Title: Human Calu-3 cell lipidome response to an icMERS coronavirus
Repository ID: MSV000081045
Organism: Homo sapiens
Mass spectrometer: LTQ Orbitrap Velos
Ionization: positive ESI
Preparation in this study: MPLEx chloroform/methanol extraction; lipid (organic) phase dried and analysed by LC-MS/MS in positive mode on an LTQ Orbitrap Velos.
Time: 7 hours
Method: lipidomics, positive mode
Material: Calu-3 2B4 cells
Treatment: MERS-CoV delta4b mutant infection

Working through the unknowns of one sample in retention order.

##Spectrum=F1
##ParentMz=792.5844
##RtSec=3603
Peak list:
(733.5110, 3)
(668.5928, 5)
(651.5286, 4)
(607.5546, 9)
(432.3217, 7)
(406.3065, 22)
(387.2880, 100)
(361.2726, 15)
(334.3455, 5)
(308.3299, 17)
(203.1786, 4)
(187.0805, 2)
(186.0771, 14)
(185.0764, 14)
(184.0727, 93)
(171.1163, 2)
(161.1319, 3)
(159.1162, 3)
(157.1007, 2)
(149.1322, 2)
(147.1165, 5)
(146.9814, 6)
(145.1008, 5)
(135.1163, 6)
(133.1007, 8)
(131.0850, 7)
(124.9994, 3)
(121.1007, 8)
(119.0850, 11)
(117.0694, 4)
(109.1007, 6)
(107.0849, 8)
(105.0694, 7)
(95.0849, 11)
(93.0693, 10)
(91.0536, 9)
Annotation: Tentative composition C46H83NO7P+. Likely class: Glycerophospholipids.
Annotated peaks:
91.0536 C7H7+
93.0693 C7H9+
95.0849 C7H11+
105.0694 C8H9+
107.0849 C8H11+
109.1007 C8H13+
119.0850 C9H11+
121.1007 C9H13+
131.0850 C10H11+
133.1007 C10H13+
135.1163 C10H15+
145.1008 C11H13+
147.1165 C11H15+
184.0727 C5H15NO4P+
308.3299 C21H42N+
334.3455 C23H44N+
361.2726 C23H37O3+
387.2880 C25H39O3+
406.3065 C21H45NO4P+
432.3217 C23H47NO4P+

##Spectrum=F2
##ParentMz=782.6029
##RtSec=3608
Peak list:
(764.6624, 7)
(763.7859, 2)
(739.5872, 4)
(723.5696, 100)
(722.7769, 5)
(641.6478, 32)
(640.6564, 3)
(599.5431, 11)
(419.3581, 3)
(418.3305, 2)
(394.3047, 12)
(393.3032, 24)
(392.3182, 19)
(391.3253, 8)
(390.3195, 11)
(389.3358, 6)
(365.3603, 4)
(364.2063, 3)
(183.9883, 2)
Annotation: Tentative composition C45H85NO7P+. A better scan would help confirm this.

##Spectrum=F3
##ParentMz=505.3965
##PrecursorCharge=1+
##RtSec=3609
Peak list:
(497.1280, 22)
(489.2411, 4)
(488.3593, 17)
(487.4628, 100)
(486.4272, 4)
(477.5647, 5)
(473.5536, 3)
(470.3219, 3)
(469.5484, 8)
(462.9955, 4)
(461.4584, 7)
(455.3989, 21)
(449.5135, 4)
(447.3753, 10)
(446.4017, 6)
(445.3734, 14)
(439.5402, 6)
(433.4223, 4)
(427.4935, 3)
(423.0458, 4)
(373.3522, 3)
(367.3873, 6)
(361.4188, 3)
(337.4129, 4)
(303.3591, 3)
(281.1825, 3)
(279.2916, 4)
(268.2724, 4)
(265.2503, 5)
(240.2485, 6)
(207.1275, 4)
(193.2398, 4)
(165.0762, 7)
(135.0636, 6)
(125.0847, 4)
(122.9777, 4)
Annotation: Tentative composition C30H53N2O4+. A better scan would help confirm this.

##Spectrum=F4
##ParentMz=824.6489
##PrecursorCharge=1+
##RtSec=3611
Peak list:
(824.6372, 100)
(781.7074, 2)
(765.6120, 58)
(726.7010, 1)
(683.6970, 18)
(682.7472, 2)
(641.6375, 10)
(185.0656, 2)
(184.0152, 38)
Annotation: Likely the lipid PC O-40:4 (C48H90NO7P, [M+H]+). A better scan would help confirm this.
Annotated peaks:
184.0152 C7H7NO3P+
765.6120 C46H86O6P+ loss of C2H5NO

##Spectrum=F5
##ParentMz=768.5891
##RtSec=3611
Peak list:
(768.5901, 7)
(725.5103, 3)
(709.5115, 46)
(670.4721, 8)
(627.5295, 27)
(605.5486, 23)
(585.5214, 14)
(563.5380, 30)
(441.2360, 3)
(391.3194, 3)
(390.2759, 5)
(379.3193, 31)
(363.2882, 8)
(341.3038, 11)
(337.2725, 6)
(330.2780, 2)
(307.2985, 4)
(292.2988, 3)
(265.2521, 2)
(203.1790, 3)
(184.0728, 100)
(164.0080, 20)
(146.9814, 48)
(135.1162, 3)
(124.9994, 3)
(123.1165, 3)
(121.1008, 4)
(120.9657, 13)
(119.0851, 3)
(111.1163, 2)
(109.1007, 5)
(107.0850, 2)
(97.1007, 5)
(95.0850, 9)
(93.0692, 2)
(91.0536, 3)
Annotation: Low-mass fragments fit 109.1007 C8H13+, 97.1007 C7H13+, 95.0850 C7H11+. Formula: undetermined. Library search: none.

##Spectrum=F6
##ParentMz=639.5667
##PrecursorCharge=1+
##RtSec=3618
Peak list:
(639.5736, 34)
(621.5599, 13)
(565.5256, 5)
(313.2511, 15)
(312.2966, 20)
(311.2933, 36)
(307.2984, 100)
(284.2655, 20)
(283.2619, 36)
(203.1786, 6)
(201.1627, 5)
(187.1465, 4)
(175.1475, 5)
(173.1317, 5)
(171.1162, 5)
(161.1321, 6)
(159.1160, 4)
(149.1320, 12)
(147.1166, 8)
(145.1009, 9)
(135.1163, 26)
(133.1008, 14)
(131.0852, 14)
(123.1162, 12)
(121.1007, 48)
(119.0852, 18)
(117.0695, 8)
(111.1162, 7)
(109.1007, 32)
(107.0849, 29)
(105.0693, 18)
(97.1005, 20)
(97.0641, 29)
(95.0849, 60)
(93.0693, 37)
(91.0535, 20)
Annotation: Tentative composition C43H75O3+.
Annotated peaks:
91.0535 C7H7+
93.0693 C7H9+
95.0849 C7H11+
97.0641 C6H9O+
97.1005 C7H13+
105.0693 C8H9+
107.0849 C8H11+
109.1007 C8H13+
111.1162 C8H15+
117.0695 C9H9+
119.0852 C9H11+
121.1007 C9H13+
123.1162 C9H15+
131.0852 C10H11+
133.1008 C10H13+
135.1163 C10H15+
145.1009 C11H13+
147.1166 C11H15+
149.1320 C11H17+
159.1160 C12H15+
161.1321 C12H17+
171.1162 C13H15+
173.1317 C13H17+
175.1475 C13H19+
201.1627 C15H21+
203.1786 C15H23+
283.2619 C18H35O2+
307.2984 C21H39O+
311.2933 C20H39O2+
313.2511 C22H33O+
621.5599 C43H73O2+ loss of H2O
639.5736 precursor

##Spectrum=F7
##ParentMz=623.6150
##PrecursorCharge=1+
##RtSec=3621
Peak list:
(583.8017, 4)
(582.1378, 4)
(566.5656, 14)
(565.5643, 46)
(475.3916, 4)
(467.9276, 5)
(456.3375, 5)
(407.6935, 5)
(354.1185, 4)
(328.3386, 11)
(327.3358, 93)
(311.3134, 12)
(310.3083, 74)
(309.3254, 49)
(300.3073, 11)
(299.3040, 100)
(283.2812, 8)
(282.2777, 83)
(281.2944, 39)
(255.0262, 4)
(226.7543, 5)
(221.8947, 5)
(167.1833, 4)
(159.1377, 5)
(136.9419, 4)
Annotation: Tentative composition C38H79N4O2+. A better scan would help confirm this.
Possible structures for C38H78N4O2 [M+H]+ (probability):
CCCCCCCCCCCCCCCC(=O)NCCNCCNCCNC(=O)CCCCCCCCCCCCCCC 27%
other 73%
Annotated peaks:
159.1377 C9H19O2+
281.2944 C18H37N2+
282.2777 C18H36NO+
299.3040 C18H39N2O+
309.3254 C20H41N2+
327.3358 C20H43N2O+
565.5643 C36H73N2O2+ loss of C2H6N2

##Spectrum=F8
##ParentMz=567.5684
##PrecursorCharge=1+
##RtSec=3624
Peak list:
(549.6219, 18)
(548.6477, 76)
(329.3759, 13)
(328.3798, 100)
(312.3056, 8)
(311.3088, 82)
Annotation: Tentative composition C36H73N2O2+. What was isolated is the M+2 isotope of that ion.
